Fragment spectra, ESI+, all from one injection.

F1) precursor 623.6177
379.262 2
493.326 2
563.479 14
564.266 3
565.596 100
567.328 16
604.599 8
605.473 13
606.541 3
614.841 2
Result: Reads as inorganic or metal-containing ion. A better scan would help confirm this. Elutes at 1373 s.

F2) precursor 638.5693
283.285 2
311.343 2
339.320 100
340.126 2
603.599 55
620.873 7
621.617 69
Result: The ion is C39H76NO5+. A better scan would help confirm this. Much of the strong signal is not assigned to this ion. Elutes at 1403 s.

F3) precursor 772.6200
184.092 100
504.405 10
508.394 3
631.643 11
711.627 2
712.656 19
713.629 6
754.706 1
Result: Best ion formula, uncertain: C44H87NO7P+. A better scan would help confirm this. Much of the strong signal is not assigned to this ion. Elutes at 1366 s.

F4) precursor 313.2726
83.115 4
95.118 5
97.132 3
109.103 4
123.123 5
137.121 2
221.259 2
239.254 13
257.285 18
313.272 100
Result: The ion is C19H37O3+. A better scan would help confirm this. Elutes at 1400 s.

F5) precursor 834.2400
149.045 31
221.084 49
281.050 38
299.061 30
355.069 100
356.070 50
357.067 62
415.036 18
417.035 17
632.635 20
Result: Small ions: 149.045 C5H9O5+. Elutes at 1415 s.

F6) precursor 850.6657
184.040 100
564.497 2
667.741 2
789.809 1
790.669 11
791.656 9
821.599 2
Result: Likely formula C50H92NO7P ([M+H]+, ion C50H93NO7P+). A better scan would help confirm this. Elutes at 1384 s.
Peak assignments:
184.040 = C11H6NO2+

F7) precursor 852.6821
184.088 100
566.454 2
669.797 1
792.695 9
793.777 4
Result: Best ion formula, uncertain: C50H95NO7P+. Elutes at 1440 s.

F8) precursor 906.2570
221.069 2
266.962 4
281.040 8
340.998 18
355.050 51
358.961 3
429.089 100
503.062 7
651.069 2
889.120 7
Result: Reads as siloxane background ion. Elutes at 1450 s.

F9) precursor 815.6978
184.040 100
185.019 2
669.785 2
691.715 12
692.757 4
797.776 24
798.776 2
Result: Best ion formula, uncertain: C47H96N2O6P+. A better scan would help confirm this. Elutes at 1442 s.

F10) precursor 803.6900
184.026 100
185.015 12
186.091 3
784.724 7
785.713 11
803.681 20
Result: Best ion formula, uncertain: C46H94N2O6P+. What was isolated is the M+2 isotope of that ion. Elutes at 1439 s.

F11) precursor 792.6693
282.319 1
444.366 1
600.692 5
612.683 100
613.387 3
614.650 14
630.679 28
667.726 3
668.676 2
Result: Best ion formula, uncertain: C48H90NO7+. A better scan would help confirm this. Elutes at 1409 s.

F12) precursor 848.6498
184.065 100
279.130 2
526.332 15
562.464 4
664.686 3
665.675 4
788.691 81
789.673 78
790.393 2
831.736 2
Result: Best ion formula, uncertain: C50H91NO7P+. A better scan would help confirm this. Elutes at 1369 s.

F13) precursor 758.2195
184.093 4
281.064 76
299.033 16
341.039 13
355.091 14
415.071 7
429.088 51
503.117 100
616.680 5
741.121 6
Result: Reads as siloxane background ion. A better scan would help confirm this. Elutes at 1368 s.

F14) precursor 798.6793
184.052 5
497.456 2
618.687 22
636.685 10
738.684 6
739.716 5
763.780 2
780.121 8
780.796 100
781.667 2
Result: The ion is C47H92NO8+. A better scan would help confirm this. Elutes at 1444 s.

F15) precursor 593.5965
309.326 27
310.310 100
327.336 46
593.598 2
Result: [M+H]+ of C38H76N2O2; probably CCCCCCCCCCCCCCCCCC(=O)NCCNC(=O)CCCCCCCCCCCCCCCCC or a near isomer. Likely class: Fatty Acyls. Elutes at 1437 s.
Peak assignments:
593.598 = precursor
327.336 = C20H43N2O+
310.310 = C20H40NO+
309.326 = C20H41N2+
Candidates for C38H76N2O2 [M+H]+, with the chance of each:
CCCCCCCCCCCCCCCCCC(=O)NCCNC(=O)CCCCCCCCCCCCCCCCC: 0.75
other: 0.25

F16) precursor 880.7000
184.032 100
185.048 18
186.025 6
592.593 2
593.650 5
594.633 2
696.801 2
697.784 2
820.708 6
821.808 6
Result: Best ion formula, uncertain: C52H97NO7P+. What was isolated is the M+2 isotope of that ion. Elutes at 1438 s.

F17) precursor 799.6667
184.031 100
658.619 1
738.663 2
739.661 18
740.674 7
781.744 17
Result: Likely formula C46H91N2O6P ([M+H]+, ion C46H92N2O6P+). A better scan would help confirm this. Elutes at 1387 s.

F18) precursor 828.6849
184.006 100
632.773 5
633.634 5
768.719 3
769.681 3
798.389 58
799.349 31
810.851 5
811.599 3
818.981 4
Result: Best ion formula, uncertain: C48H95NO7P+. A better scan would help confirm this. Elutes at 1454 s.

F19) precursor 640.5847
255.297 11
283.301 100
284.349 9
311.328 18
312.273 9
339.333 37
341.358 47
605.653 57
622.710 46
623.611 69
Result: Best ion formula, uncertain: C39H78NO5+. Much of the strong signal is not assigned to this ion. Elutes at 1461 s.

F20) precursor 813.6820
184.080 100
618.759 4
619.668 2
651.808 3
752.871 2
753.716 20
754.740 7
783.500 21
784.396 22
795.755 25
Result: The ion is C47H94N2O6P+. A better scan would help confirm this. Elutes at 1426 s.

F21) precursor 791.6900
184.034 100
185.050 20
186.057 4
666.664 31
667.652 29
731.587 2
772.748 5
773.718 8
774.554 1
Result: Best ion formula, uncertain: C45H94N2O6P+. What was isolated is the M+2 isotope of that ion. Elutes at 1420 s.

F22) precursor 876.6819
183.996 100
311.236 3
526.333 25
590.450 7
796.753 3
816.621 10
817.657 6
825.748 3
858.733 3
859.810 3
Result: Best ion formula, uncertain: C52H95NO7P+. A better scan would help confirm this. Elutes at 1429 s.

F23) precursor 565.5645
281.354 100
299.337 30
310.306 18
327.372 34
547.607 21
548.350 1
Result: The ion is C36H73N2O2+. A better scan would help confirm this. Much of the strong signal is not assigned to this ion. Elutes at 1373 s.

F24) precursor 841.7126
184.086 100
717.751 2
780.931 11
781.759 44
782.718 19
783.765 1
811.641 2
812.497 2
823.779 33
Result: Best ion formula, uncertain: C49H98N2O6P+. A better scan would help confirm this. Elutes at 1463 s.

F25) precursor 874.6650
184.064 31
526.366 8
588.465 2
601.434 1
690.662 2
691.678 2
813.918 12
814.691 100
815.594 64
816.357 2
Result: Best ion formula, uncertain: C52H93NO7P+. A better scan would help confirm this. Elutes at 1376 s.

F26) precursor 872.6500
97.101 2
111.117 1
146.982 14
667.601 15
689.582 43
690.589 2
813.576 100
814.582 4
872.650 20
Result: Likely formula C50H92NO7P ([M+Na]+, ion C50H92NNaO7P+). Likely class: Glycerophospholipids. Elutes at 1379 s.
Peak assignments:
872.650 = precursor
813.576 = C47H83NaO7P+
667.601 = C45H79O3+
146.982 = C2H5NaO4P+

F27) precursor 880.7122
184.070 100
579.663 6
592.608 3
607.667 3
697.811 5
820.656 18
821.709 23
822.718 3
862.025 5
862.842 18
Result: Best ion formula, uncertain: C52H99NO7P+. Elutes at 1466 s.

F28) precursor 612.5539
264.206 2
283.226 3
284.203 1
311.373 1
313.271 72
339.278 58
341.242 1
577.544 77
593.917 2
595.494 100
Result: The ion is C37H74NO5+. Elutes at 1400 s.

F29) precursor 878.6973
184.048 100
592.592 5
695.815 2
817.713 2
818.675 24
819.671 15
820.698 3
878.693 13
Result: Best ion formula, uncertain: C52H97NO7P+. A better scan would help confirm this. Elutes at 1443 s.

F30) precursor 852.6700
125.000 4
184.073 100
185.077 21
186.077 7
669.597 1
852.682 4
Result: Probably PC O-42:5, C50H92NO7P, as [M+H]+. What was isolated is the M+2 isotope of that ion. Elutes at 1378 s.

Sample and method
Instrument: LTQ Velos ETD
Study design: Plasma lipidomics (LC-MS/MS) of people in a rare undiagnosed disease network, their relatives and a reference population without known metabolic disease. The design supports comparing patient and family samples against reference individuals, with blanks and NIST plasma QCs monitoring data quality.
Run type: pooled QC
Method: LC-MS/MS lipidomics positive mode
Data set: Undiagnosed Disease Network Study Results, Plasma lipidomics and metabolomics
